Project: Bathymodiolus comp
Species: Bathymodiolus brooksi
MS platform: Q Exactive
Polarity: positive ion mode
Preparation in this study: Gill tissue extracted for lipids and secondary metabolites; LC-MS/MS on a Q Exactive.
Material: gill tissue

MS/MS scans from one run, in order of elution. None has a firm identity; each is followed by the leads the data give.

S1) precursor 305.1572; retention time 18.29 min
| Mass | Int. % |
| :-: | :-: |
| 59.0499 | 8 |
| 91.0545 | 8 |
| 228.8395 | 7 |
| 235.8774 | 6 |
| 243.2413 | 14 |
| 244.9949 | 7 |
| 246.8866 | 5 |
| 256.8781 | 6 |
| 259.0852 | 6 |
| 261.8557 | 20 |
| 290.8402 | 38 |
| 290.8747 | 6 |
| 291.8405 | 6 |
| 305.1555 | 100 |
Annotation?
Fragments with one fitting formula: 91.0545 C7H7+.

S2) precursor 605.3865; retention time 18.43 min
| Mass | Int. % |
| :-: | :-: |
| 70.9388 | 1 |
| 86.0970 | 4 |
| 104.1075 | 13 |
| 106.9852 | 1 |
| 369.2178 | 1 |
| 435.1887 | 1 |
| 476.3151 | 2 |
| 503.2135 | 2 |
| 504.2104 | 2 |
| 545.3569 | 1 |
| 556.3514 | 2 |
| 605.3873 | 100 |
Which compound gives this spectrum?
Fragments with one fitting formula: 104.1075 C5H14NO+, 86.0970 C5H12N+.

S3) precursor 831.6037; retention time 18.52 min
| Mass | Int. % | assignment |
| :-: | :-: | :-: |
| 59.0499 | 100 | C3H7O+ |
| 85.1032 | 3 |  |
| 101.0603 | 3 |  |
| 115.0758 | 4 |  |
| 117.0912 | 24 | C6H13O2+ |
| 175.1332 | 3 |  |
What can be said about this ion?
Likely CC(O)COC(C)COC(C)COC(C)COC(C)COC(C)COC(C)COC(C)COC(C)COC(C)COC(C)COC(C)COC(C)COC(C)CO (C42H86O15, [M+H]+). Class: Organooxygen compounds.
Candidates for C42H86O15 [M+H]+, with the chance of each: CC(O)COC(C)COC(C)COC(C)COC(C)COC(C)COC(C)COC(C)COC(C)COC(C)COC(C)COC(C)COC(C)COC(C)CO (0.78); none of these (0.22)

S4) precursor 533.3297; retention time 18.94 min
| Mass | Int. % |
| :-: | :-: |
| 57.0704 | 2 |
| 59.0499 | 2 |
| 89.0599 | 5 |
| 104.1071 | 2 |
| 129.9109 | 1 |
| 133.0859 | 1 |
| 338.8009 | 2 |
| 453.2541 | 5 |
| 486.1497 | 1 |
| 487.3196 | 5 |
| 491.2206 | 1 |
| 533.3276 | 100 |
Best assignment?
Fragments with one fitting formula: 133.0859 C6H13O3+, 104.1071 C5H14NO+, 89.0599 C4H9O2+, 57.0704 C4H9+.

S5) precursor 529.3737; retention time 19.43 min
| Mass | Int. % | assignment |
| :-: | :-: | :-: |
| 57.0707 | 20 | C4H9+ |
| 59.0499 | 55 | C3H7O+ |
| 71.0863 | 42 | C5H11+ |
| 85.1016 | 24 | C6H13+ |
| 87.0446 | 34 | C4H7O2+ |
| 89.0603 | 100 |  |
| 117.0912 | 16 | C6H13O2+ |
| 121.0651 | 21 | C8H9O+ |
| 133.0858 | 46 |  |
| 149.0960 | 5 | C10H13O+ |
| 165.0912 | 14 | C10H13O2+ |
| 177.1131 | 5 |  |
| 247.2060 | 24 | C17H27O+ |
| 291.2323 | 15 | C19H31O2+ |
Annotation?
Tentatively CCCCCCCCCc1ccc(OCCOCCOCCOCCOCCOCCOCCO)cc1 or a related isomer (C29H52O8, [M+H]+). Class: Phenol ethers.
Candidates for C29H52O8 [M+H]+, with the chance of each: CCCCCCCCCc1ccc(OCCOCCOCCOCCOCCOCCOCCO)cc1 (0.43); CCCCCCC(C)(C)c1ccc(OCCOCCOCCOCCOCCOCCOCCO)cc1 (0.05); CCCCCCCCCc1ccccc1OCCOCCOCCOCCOCCOCCOCCO (0.03); none of these (0.49)

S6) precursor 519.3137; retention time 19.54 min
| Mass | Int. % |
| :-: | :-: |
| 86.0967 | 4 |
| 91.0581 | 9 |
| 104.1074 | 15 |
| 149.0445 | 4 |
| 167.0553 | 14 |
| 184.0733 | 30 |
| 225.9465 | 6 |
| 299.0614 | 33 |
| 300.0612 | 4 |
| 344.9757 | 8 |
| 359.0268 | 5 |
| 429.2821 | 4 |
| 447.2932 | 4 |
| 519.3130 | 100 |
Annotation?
Reads as siloxane background ion.

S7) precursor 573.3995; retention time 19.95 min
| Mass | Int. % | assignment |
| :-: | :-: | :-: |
| 57.0707 | 23 | C4H9+ |
| 59.0499 | 34 | C3H7O+ |
| 71.0862 | 42 | C5H11+ |
| 85.1016 | 16 | C6H13+ |
| 87.0444 | 14 | C4H7O2+ |
| 89.0601 | 100 |  |
| 117.0913 | 8 | C6H13O2+ |
| 121.0651 | 25 | C8H9O+ |
| 133.0859 | 37 |  |
| 147.0806 | 14 | C10H11O+ |
| 165.0907 | 6 | C10H13O2+ |
| 247.2061 | 19 | C17H27O+ |
| 290.2443 | 6 |  |
| 291.2319 | 18 | C19H31O2+ |
Which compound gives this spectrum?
Tentatively CCCCCCCCCc1ccc(OCCOCCOCCOCCOCCOCCOCCOCCO)cc1 or a related isomer (C31H56O9, [M+H]+). Class: Phenol ethers.
Candidates for C31H56O9 [M+H]+, with the chance of each: CCCCCCCCCc1ccc(OCCOCCOCCOCCOCCOCCOCCOCCO)cc1 (0.36); CCCCCCC(C)(C)c1ccc(OCCOCCOCCOCCOCCOCCOCCOCCO)cc1 (0.04); CCCCC(CCCC)c1ccc(OCCOCCOCCOCCOCCOCCOCCOCCO)cc1 (0.03); none of these (0.57)

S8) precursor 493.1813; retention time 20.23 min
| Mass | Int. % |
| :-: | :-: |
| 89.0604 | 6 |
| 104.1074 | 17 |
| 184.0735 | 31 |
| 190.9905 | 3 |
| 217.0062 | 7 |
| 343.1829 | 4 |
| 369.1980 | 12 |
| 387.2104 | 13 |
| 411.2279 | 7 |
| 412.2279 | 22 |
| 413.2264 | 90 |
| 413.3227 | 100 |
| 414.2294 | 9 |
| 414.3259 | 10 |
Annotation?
Precursor loses SO3 to 413.2264. Fragments with one fitting formula: 104.1074 C5H14NO+, 89.0604 C4H9O2+.

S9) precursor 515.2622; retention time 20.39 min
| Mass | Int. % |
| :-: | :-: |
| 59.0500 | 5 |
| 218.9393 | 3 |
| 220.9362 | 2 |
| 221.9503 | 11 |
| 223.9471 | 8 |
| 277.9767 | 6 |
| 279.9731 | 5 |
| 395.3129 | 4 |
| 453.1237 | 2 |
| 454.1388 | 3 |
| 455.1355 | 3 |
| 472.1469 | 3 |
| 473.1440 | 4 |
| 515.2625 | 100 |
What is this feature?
No annotation.

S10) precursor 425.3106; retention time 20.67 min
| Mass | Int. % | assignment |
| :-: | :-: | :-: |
| 57.0343 | 8 | C3H5O+ |
| 59.0499 | 100 | C3H7O+ |
| 85.0290 | 8 | C4H5O2+ |
| 89.0602 | 6 | C4H9O2+ (piece *COC(C)CO) |
| 101.0601 | 13 | C5H9O2+ |
| 115.0756 | 3 |  |
| 117.0912 | 21 | C6H13O2+ |
| 133.0860 | 5 | C6H13O3+ |
| 266.2478 | 4 |  |
Annotation?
Likely PPG (7), CC(O)COC(C)COC(C)COC(C)COC(C)COC(C)COC(C)CO (C21H44O8, [M+H]+). Class: Organooxygen compounds.
Candidates for C21H44O8 [M+H]+, with the chance of each: PPG (7), CC(O)COC(C)COC(C)COC(C)COC(C)COC(C)COC(C)CO (0.71); none of these (0.29)

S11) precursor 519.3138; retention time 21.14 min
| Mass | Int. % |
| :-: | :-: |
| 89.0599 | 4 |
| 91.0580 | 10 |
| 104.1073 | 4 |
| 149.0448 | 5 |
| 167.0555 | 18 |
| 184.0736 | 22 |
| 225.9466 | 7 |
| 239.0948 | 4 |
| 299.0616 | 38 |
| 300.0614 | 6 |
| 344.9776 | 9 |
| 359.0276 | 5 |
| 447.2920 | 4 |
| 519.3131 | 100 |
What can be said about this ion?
Reads as siloxane background ion.

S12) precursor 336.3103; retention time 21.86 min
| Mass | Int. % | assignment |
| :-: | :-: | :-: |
| 57.0707 | 25 | C4H9+ |
| 59.0500 | 32 | C3H7O+ |
| 71.0861 | 22 | C5H11+ |
| 85.1017 | 17 | C6H13+ |
| 87.0445 | 26 | C4H7O2+ |
| 89.0602 | 100 |  |
| 133.0861 | 27 |  |
| 151.0964 | 36 | C6H15O4+ |
| 238.2168 | 39 | C15H28NO+ loss of C3H14O3 |
| 239.2196 | 20 |  |
| 274.1927 | 32 |  |
| 275.1967 | 27 |  |
| 276.1914 | 30 |  |
| 298.8730 | 11 |  |
What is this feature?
Ion formula probably C18H42NO4+.

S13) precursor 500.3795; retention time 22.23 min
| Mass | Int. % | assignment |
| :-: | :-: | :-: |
| 57.0342 | 9 | C3H5O+ |
| 59.0499 | 100 | C3H7O+ |
| 115.0756 | 6 | C6H11O2+ |
| 117.0912 | 32 | C6H13O2+ |
| 175.1326 | 7 | C9H19O3+ |
| 276.9503 | 5 |  |
| 336.8031 | 4 |  |
| 338.7984 | 6 |  |
| 364.7793 | 3 |  |
Annotation?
Likely PPG (8), CC(O)COC(C)COC(C)COC(C)COC(C)COC(C)COC(C)COC(C)CO (C24H50O9, [M+NH4]+). Class: Organooxygen compounds.
Candidates for C24H50O9 [M+NH4]+, with the chance of each: PPG (8), CC(O)COC(C)COC(C)COC(C)COC(C)COC(C)COC(C)COC(C)CO (0.71); CC(O)COC(C)COC(C)COC(C)COCC(C)OCC(C)OCC(C)OCC(C)O (0.06); none of these (0.23)

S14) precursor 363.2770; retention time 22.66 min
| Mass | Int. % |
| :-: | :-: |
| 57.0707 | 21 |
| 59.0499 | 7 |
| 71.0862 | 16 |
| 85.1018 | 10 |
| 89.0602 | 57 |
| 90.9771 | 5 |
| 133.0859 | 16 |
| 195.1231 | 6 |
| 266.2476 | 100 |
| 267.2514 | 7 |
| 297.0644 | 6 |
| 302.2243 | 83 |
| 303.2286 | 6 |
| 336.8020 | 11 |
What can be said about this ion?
Fragments with one fitting formula: 133.0859 C6H13O3+, 89.0602 C4H9O2+, 85.1018 C6H13+, 71.0862 C5H11+.

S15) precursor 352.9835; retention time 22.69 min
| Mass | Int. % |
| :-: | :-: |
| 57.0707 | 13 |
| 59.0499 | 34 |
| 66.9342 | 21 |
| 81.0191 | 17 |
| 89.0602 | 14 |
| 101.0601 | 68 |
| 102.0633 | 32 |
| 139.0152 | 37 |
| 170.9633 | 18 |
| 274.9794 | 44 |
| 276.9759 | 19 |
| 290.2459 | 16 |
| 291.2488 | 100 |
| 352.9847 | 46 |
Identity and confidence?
Fragments with one fitting formula: 101.0601 C5H9O2+, 89.0602 C4H9O2+.
